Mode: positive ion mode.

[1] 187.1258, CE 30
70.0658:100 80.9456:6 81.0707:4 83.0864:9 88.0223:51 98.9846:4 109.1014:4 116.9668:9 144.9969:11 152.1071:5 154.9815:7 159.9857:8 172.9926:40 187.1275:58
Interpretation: [M+H]+ of C9H18N2S; best candidate, uncertain: 3-cyclohexyl-1,1-dimethylthiourea, CN(C)C(=S)NC1CCCCC1. A better scan would help confirm this. Eluted at 2.0 min.
Chance of each structure for C9H18N2S [M+H]+: 3-cyclohexyl-1,1-dimethylthiourea, CN(C)C(=S)NC1CCCCC1 55%; none of these 45%
Fragment ions: m/z 187.1275 C9H19N2S+ (precursor); m/z 109.1014 C8H13+ (CH6N2S lost); m/z 88.0223 C3H6NS+ (C6H13N lost); m/z 83.0864 C6H11+ (C3H8N2S lost); m/z 81.0707 C6H9+ (C3H10N2S lost); m/z 70.0658 C4H8N+ (C5H11NS lost)

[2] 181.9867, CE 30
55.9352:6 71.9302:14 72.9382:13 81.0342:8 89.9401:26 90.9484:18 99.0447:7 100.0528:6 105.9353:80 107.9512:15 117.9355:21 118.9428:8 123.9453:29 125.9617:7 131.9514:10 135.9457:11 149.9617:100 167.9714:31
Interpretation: Likely inorganic or metal-containing ion. Eluted at 2.0 min.

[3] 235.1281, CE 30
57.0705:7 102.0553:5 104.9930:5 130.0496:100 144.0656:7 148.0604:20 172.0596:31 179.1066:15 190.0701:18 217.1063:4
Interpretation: Likely 2-(butanoylamino)pentanedioic acid, CCCC(=O)NC(CCC(=O)O)C(=O)O (C9H15NO5, [M+NH4]+). Likely class: Carboxylic acids and derivatives. Eluted at 2.0 min.
Chance of each structure for C9H15NO5 [M+NH4]+: 2-(butanoylamino)pentanedioic acid, CCCC(=O)NC(CCC(=O)O)C(=O)O 78%; none of these 22%
Fragment ions: m/z 148.0604 C5H10NO4+ (piece *NC(CCC(=O)O)C(=O)O); m/z 144.0656 C6H10NO3+ (piece *C(NC(=O)CCC)C(=O)O); m/z 130.0496 C5H8NO3+ (C4H11NO2 lost); m/z 102.0553 C4H8NO2+ (C5H11NO3 lost); m/z 57.0705 C4H9+ (C5H10N2O5 lost)

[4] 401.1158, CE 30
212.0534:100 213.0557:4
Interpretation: [2M+Na]+ of C7H11NO5; a weak lead is N-acetyl-dl-glutamic acid, CC(=O)NC(CCC(=O)O)C(=O)O or something close to it. Likely class: Carboxylic acids and derivatives. Another ion of the same compound would help confirm this. Eluted at 2.0 min.
Fragment ions: m/z 212.0534 C7H11NNaO5+ (C7H11NO5 lost)

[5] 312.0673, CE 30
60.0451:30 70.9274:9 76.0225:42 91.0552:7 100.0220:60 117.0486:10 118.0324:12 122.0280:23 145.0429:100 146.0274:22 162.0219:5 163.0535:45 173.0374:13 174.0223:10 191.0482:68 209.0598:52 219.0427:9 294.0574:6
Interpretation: [M+H]+ of C9H17N3O5S2; probably Cys-Ser-Cys, NC(CS)C(=O)NC(CO)C(=O)NC(CS)C(=O)O or a near isomer. Eluted at 2.0 min.
Chance of each structure for C9H17N3O5S2 [M+H]+: Cys-Ser-Cys, NC(CS)C(=O)NC(CO)C(=O)NC(CS)C(=O)O 72%; none of these 28%
Fragment ions: m/z 209.0598 C6H13N2O4S+ (C3H5NOS lost); m/z 191.0482 C6H11N2O3S+ (C3H7NO2S lost); m/z 174.0223 C6H8NO3S+ (C3H10N2O2S lost); m/z 163.0535 C5H11N2O2S+ (C4H7NO3S lost); m/z 162.0219 C5H8NO3S+ (C4H10N2O2S lost); m/z 146.0274 C5H8NO2S+ (C4H10N2O3S lost); m/z 145.0429 C5H9N2OS+ (C4H9NO4S lost); m/z 122.0280 C3H8NO2S+ (C6H10N2O3S lost); m/z 118.0324 C4H8NOS+ (C5H10N2O4S lost); m/z 117.0486 C4H9N2S+ (C5H9NO5S lost); m/z 100.0220 C4H6NS+; m/z 91.0552 C7H7+; m/z 76.0225 C2H6NS+; m/z 60.0451 C2H6NO+

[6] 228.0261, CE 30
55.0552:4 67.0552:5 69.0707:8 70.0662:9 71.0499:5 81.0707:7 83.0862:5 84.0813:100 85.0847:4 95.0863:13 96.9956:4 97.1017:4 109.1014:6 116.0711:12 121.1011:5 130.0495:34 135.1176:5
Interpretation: Likely N-acetyl-dl-glutamic acid, CC(=O)NC(CCC(=O)O)C(=O)O (C7H11NO5, [M+K]+). Likely class: Carboxylic acids and derivatives. Eluted at 2.0 min.
Chance of each structure for C7H11NO5 [M+K]+: N-acetyl-dl-glutamic acid, CC(=O)NC(CCC(=O)O)C(=O)O 79%; none of these 21%
Fragment ions: m/z 130.0495 C5H8NO3+ (piece *CC(NC(C)=O)C(=O)O); m/z 116.0711 C5H10NO2+ (C2HKO3 lost); m/z 84.0813 C5H10N+ (C2HKO5 lost); m/z 81.0707 C6H9+ (CH2KNO5 lost); m/z 71.0499 C4H7O+ (C3H4KNO4 lost); m/z 70.0662 C4H8N+ (C3H3KO5 lost); m/z 69.0707 C5H9+ (C2H2KNO5 lost); m/z 67.0552 C5H7+ (C2H4KNO5 lost); m/z 55.0552 C4H7+ (C3H4KNO5 lost)

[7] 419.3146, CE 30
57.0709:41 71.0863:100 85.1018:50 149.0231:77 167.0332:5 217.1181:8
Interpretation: Small ions: 85.1018 C6H13+, 71.0863 C5H11+. Formula: undetermined. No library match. Eluted at 2.1 min.

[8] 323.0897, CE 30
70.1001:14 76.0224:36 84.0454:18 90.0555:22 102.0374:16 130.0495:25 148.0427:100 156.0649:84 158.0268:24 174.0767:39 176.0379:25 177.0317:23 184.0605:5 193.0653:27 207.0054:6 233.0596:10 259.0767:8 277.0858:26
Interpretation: Best ion formula, uncertain: C11H19N2O7S+. Eluted at 2.1 min.
Fragment ions: m/z 277.0858 C10H17N2O5S+ (CH2O2 lost); m/z 259.0767 C10H15N2O4S+ (CH2O2 + H2O lost); m/z 233.0596 C8H13N2O4S+ (C3H6O3 lost); m/z 193.0653 C6H13N2O3S+ (C5H6O4 lost); m/z 184.0605 C8H10NO4+ (C3H9NO3S lost); m/z 176.0379 C6H10NO3S+ (C5H9NO4 lost); m/z 174.0767 C7H12NO4+ (C4H7NO3S lost); m/z 158.0268 C6H8NO2S+ (C5H11NO5 lost); m/z 148.0427 C5H10NO2S+ (C6H9NO5 lost); m/z 130.0495 C5H8NO3+ (C6H11NO4S lost); m/z 102.0374 C4H8NS+; m/z 90.0555 C3H8NO2+; m/z 84.0454 C4H6NO+; m/z 76.0224 C2H6NS+

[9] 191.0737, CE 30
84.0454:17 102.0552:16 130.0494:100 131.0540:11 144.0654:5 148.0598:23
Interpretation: Likely N-acetyl-dl-glutamic acid, CC(=O)NC(CCC(=O)O)C(=O)O (C7H11NO5, [M+H]+). Likely class: Carboxylic acids and derivatives. What was isolated is the M+1 isotope of that ion. Eluted at 2.1 min.

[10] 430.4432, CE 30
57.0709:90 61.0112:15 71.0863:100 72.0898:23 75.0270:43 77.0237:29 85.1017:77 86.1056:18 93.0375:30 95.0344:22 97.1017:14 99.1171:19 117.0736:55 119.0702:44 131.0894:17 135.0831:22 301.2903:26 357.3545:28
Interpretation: Small ions: 119.0702 C5H11O3+, 99.1171 C7H15+, 97.1017 C7H13+, 85.1017 C6H13+, 77.0237 C2H5O3+, 71.0863 C5H11+. Formula: undetermined. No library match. Eluted at 2.1 min.

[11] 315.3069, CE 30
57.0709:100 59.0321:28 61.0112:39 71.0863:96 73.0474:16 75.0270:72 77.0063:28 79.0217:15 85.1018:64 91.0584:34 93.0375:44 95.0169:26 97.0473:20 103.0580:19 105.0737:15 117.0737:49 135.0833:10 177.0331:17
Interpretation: Small ions: 85.1018 C6H13+, 71.0863 C5H11+. Formula: undetermined. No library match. Eluted at 2.1 min.

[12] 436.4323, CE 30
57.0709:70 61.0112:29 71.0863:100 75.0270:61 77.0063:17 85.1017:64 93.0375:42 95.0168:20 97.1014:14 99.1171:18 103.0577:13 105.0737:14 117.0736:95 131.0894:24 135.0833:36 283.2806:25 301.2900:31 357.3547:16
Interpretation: Small ions: 99.1171 C7H15+, 97.1014 C7H13+, 85.1017 C6H13+, 71.0863 C5H11+. Formula: undetermined. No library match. Eluted at 2.1 min.

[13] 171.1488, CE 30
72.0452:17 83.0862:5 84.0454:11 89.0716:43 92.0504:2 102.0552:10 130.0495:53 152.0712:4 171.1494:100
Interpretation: Likely formula C9H18N2O ([M+H]+, ion C9H19N2O+). A better scan would help confirm this. Eluted at 2.1 min.
Chance of each structure for C9H18N2O [M+H]+: 3-Cyclohexyl-1,1-dimethylurea, CN(C)C(=O)NC1CCCCC1 13%; none of these 87%
Fragment ions: m/z 171.1494 C9H19N2O+ (precursor); m/z 92.0504 C6H6N+ (C3H13NO lost); m/z 89.0716 C3H9N2O+ (C6H10 lost); m/z 84.0454 C4H6NO+ (C5H13N lost); m/z 83.0862 C6H11+ (C3H8N2O lost); m/z 72.0452 C3H6NO+ (C6H13N lost)

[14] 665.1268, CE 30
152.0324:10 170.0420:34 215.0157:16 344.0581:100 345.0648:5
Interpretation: Best ion formula, uncertain: C22H30N2NaO20+. Eluted at 2.2 min.
Fragment ions: m/z 215.0157 C3H7N2O9+; m/z 152.0324 C5H7NNaO3+

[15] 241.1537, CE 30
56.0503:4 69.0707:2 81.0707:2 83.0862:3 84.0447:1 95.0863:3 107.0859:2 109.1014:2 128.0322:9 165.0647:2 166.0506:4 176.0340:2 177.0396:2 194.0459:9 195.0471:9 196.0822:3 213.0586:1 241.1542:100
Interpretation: Ion formula C12H21N2O3+; adduct and structure open. A better scan would help confirm this. Eluted at 2.2 min.

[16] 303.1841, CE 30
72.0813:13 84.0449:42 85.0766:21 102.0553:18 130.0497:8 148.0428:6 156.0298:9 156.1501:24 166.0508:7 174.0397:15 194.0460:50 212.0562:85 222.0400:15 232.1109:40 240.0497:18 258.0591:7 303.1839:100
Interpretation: Small ions: 156.1501 C8H18N3+, 102.0553 C4H8NO2+, 85.0766 C4H9N2+, 84.0449 C4H6NO+, 72.0813 C4H10N+. Often a marker: 84.0449 (glutamate or glutamine fragment); isomers are possible. Formula: undetermined. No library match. Eluted at 2.2 min.

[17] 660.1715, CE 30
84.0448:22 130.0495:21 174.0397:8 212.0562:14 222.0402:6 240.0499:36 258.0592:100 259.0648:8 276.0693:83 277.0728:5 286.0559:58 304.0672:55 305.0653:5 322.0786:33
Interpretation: Best ion formula, uncertain: C22H34N3O20+. Another ion of the same compound would help confirm this. Eluted at 2.2 min.
Fragment ions: m/z 322.0786 C11H16NO10+; m/z 304.0672 C11H14NO9+; m/z 286.0559 C11H12NO8+; m/z 222.0402 C10H8NO5+; m/z 212.0562 C9H10NO5+; m/z 174.0397 C6H8NO5+; m/z 130.0495 C5H8NO3+; m/z 84.0448 C4H6NO+

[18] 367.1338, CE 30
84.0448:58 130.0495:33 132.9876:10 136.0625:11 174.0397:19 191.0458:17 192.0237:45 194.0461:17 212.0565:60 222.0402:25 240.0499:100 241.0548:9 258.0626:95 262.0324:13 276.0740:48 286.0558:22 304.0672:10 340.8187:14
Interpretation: Small ions: 136.0625 C5H6N5+, 84.0448 C4H6NO+. Often a marker: 84.0448 (glutamate or glutamine fragment); isomers are possible. Formula: undetermined. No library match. Eluted at 2.2 min.

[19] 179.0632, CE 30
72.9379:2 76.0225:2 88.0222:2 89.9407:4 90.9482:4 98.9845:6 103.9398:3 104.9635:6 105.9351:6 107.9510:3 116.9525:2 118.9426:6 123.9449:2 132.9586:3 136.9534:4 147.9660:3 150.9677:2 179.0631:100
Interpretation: Likely inorganic or metal-containing ion. Eluted at 2.2 min.

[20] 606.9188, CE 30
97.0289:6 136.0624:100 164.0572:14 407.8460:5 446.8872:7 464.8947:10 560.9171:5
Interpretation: Small ions: 164.0572 C6H6N5O+, 136.0624 C5H6N5+, 97.0289 C5H5O2+. Often a marker: 136.0624 (protonated adenine); isomers are possible. Formula: undetermined. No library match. Eluted at 2.2 min.

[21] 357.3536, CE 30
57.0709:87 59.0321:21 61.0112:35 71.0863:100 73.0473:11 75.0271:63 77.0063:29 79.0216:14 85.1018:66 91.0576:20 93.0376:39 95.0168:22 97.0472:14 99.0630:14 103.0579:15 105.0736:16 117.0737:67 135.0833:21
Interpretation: Small ions: 85.1018 C6H13+, 71.0863 C5H11+. Formula: undetermined. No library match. Eluted at 2.2 min.

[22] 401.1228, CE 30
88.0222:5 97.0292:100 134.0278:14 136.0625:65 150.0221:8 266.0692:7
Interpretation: [M+H]+ of C14H20N6O6S; best candidate, uncertain: Nc1ncnc2c1ncn2C1OC(CS(=O)CCC(N)C(=O)O)C(O)C1O. Likely class: 5'-deoxyribonucleosides. Eluted at 2.2 min.
Chance of each structure for C14H20N6O6S [M+H]+: Nc1ncnc2c1ncn2C1OC(CS(=O)CCC(N)C(=O)O)C(O)C1O 64%; none of these 36%
Fragment ions: m/z 150.0221 C4H8NO3S+; m/z 136.0625 C5H6N5+; m/z 134.0278 C4H8NO2S+; m/z 97.0292 C5H5O2+; m/z 88.0222 C3H6NS+

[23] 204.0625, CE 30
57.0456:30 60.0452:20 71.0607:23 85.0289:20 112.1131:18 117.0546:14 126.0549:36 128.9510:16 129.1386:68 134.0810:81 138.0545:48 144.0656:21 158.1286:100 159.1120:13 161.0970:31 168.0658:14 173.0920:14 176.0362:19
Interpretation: Ion formula C9H11NNaO3+; adduct and structure open. Another ion of the same compound would help confirm this. Eluted at 2.2 min.

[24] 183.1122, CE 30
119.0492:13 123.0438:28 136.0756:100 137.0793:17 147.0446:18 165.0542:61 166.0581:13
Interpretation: Best ion formula, uncertain: C9H15N2O2+. Eluted at 2.2 min.
Fragment ions: m/z 136.0756 C8H10NO+ (CH5NO lost); m/z 123.0438 C7H7O2+ (C2H8N2 lost); m/z 119.0492 C8H7O+ (CH8N2O lost)

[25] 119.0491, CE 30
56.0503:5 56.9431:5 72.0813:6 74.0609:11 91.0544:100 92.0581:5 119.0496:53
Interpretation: Best ion formula, uncertain: C8H7O+. Eluted at 2.3 min.
Chance of each structure for C8H8O2 [M+H-H2O]+: Phenylacetic acid, O=C(O)Cc1ccccc1 30%; none of these 70%
Fragment ions: m/z 119.0496 C8H7O+ (precursor); m/z 91.0544 C7H7+ (CO lost)

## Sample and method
Organism or sample type: Homo sapiens
Mass spectrometer: Agilent 6545 QTOF
Sample: extract: 80% methanol; strain: MDA-MB-231; material: breast cancer cells; genotype: control (empty vector); chromatography: Reversed phase; Agilent InfityLab Poroshell 120 SB-C18 (100 x 2.1mm, 2.7um)
Data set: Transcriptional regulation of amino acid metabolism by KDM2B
